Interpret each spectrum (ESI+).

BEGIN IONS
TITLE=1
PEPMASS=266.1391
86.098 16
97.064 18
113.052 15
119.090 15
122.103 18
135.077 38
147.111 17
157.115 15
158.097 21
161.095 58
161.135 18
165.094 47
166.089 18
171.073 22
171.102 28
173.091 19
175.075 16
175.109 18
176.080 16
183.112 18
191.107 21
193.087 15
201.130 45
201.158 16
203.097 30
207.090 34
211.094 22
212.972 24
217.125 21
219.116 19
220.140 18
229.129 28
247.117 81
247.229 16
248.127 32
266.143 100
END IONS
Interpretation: Neutral losses: H2O to 248.127, C2H5NO2 to 191.107, C3H9NO2 to 175.075. Fragments with one fitting formula: 158.097 C11H12N+, 147.111 C6H15N2O2+, 86.098 C5H12N+. Commonly read as 86.098 (leucine or isoleucine immonium), though other structures fit. No confident formula. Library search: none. Observed at 124 s.

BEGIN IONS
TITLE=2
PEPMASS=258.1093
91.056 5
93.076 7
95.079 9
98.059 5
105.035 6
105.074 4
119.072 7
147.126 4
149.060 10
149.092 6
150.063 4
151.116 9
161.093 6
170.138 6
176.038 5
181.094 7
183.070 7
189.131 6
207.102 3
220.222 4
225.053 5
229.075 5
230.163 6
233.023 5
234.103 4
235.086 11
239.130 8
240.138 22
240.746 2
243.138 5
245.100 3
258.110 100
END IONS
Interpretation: Best ion formula, uncertain: C13H17NNaO3+. Another ion of the same compound would help confirm this. Observed at 207 s.

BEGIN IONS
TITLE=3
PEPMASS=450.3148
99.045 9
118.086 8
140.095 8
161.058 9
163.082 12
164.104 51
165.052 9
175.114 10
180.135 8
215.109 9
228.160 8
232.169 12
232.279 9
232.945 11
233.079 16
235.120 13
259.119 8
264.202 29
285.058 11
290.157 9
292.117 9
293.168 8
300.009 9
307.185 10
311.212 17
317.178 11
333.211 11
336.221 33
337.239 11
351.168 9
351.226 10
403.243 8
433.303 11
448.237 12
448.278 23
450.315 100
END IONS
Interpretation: Fragments with one fitting formula: 118.086 C5H12NO2+. No confident formula. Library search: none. Observed at 267 s.

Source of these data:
Species: Homo sapiens
MS platform: maXis
Study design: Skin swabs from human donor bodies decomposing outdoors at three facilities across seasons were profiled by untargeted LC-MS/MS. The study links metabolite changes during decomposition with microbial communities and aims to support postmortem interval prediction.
Run details: extract: 80% methanol; material: skin swab; method: reverse phase C18, positive ESI, maXis II; treatment: decomposition of donor body outdoors; clinical group: deceased
Project: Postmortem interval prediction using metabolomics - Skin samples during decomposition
